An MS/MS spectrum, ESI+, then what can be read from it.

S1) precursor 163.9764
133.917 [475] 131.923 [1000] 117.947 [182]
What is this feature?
Reads as inorganic or metal-containing ion. RT 1054 s.

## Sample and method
Sample origin: Homo sapiens
MS platform: LTQ Orbitrap Velos (Thermo Scientific)
Preparation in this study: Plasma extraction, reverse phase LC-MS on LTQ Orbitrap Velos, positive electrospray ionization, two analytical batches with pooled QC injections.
Material: maternal plasma
Dataset: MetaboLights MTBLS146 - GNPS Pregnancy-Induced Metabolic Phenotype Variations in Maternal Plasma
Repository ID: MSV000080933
